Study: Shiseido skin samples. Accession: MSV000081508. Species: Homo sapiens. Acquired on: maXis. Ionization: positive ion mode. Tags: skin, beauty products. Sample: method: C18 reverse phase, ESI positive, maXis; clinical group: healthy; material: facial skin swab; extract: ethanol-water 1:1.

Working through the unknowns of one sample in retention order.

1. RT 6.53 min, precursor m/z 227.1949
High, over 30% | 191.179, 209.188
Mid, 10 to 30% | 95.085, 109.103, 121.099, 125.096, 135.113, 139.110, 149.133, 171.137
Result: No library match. Formula: undetermined.

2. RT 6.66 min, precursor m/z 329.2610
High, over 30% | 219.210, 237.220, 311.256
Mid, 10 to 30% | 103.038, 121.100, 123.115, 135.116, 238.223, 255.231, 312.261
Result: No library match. Formula: undetermined. Low-mass fragments fit 103.038 C4H7O3+.

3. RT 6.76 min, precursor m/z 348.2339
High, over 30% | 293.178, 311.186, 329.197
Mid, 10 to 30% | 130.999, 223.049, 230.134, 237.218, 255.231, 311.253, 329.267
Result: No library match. Formula: undetermined.

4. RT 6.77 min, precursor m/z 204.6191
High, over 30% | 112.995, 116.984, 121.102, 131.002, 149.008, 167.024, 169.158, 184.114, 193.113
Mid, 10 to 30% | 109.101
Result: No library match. Formula: undetermined.

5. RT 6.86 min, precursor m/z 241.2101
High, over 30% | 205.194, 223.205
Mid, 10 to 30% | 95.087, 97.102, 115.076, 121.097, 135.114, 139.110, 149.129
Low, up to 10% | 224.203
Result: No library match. Formula: undetermined.

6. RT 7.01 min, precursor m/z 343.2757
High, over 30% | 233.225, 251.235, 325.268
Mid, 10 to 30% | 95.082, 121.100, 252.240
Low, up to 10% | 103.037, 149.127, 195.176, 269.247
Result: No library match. Formula candidates: C22H35N2O+ (58% of fragment height); C20H40O2P+ (65% of fragment height). Top candidate: [M+H]+ of C22H34N2O. Assuming C22H35N2O+: main product ions: 325.268 C22H33N2+, 251.235 C17H31O+, 233.225 C17H29+, 195.176 C13H23O+, 121.100 C9H13+. Losses from the precursor: H2O to 325.268.

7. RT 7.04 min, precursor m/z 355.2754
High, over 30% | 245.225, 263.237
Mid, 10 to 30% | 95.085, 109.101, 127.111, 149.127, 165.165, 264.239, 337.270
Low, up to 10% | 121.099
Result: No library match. Formula: undetermined. Low-mass fragments fit 165.165 C12H21+, 149.127 C6H17N2O2+.

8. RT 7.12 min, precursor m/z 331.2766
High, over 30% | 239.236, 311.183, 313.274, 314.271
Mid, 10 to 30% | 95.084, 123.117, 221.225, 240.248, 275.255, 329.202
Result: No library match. Formula: undetermined.

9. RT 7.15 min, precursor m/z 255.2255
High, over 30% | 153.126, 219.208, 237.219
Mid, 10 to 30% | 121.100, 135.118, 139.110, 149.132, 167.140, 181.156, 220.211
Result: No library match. Formula: undetermined.

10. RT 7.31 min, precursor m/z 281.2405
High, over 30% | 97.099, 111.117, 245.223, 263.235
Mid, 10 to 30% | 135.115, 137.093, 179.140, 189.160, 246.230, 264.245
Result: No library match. Formula: undetermined.

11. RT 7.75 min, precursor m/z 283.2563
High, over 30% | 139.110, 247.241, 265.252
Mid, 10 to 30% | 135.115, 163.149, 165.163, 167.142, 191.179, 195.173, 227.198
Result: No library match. Formula: undetermined.

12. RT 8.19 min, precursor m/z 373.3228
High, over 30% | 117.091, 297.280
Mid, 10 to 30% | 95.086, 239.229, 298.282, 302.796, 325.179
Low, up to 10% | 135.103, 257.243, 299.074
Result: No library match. Formula candidates: C22H46O2P+ (49% of fragment height).

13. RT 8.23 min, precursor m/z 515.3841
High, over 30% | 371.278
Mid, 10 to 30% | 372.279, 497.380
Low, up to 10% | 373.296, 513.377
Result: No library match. Formula candidates: C31H51N2O4+ (59% of fragment height).

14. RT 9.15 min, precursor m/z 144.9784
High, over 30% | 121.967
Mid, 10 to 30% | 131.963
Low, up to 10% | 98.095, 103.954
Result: Reads as inorganic or metal-containing ion. Confidence 0.80.

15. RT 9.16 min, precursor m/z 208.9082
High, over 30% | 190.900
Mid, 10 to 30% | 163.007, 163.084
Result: Tentative composition C4H5Cl4O+. A better scan would help confirm this. Confidence 0.74.
Annotated peaks: m/z 190.900 C4H3Cl4+

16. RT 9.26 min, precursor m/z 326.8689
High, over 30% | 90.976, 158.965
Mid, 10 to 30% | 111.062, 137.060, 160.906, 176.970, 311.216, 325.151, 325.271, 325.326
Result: Reads as inorganic or metal-containing ion. A better scan would help confirm this. Confidence 0.77.

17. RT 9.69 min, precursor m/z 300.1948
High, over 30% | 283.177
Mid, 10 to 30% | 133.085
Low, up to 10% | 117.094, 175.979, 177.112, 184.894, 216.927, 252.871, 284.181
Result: Tentative composition C19H26NO2+. A better scan would help confirm this. Much of the strong signal is not assigned to this ion.

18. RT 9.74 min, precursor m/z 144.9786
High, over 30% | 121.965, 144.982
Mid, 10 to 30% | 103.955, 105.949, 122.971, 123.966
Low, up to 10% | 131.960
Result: Reads as inorganic or metal-containing ion. Confidence 0.80.

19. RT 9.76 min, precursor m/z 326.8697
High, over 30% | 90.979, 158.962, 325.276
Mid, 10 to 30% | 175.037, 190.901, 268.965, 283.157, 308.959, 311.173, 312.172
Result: Reads as inorganic or metal-containing ion. A better scan would help confirm this. Confidence 0.62.

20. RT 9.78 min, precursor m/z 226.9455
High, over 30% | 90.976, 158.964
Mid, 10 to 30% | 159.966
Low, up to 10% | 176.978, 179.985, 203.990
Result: Reads as inorganic or metal-containing ion. A better scan would help confirm this. Confidence 0.61.

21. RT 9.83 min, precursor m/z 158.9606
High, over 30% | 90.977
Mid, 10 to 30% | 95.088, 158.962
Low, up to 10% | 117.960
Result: Reads as inorganic or metal-containing ion. A better scan would help confirm this. Confidence 0.77.

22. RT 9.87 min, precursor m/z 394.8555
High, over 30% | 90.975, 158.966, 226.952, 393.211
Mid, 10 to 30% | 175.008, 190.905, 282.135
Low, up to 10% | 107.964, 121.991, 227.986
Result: Reads as inorganic or metal-containing ion. Confidence 0.80.

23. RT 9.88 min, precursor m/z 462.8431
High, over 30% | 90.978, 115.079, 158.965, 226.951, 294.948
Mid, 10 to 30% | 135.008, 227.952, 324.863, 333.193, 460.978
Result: Reads as inorganic or metal-containing ion. A better scan would help confirm this. Confidence 0.71.

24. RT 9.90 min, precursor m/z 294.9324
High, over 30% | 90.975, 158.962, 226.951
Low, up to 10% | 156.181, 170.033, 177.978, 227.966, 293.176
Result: Reads as inorganic or metal-containing ion. Confidence 0.80.

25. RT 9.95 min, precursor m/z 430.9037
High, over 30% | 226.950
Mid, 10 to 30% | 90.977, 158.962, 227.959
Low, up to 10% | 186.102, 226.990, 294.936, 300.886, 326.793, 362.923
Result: Reads as inorganic or metal-containing ion. Confidence 0.80.

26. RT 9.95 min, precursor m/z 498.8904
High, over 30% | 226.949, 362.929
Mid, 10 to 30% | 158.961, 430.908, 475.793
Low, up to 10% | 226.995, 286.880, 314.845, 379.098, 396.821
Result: Reads as inorganic or metal-containing ion. Confidence 0.80.

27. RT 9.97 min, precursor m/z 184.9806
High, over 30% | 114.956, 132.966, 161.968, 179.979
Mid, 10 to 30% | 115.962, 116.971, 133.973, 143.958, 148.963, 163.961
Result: Reads as inorganic or metal-containing ion. Confidence 0.80.

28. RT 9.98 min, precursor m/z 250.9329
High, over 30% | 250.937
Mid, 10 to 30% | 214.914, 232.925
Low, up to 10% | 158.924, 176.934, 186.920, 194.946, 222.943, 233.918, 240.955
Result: Reads as inorganic or metal-containing ion. A better scan would help confirm this. Confidence 0.75.

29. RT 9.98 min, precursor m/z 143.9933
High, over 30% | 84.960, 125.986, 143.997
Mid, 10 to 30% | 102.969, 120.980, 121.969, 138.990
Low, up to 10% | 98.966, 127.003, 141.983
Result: Reads as inorganic or metal-containing ion. Confidence 0.80.

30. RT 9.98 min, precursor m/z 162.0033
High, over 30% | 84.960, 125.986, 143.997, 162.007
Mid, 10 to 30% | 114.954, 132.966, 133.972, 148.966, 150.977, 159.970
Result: Reads as inorganic or metal-containing ion. A better scan would help confirm this. Confidence 0.78.

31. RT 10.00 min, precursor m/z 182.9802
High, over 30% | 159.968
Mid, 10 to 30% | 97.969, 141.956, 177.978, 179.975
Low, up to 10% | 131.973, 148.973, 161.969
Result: Reads as inorganic or metal-containing ion. Confidence 0.80.
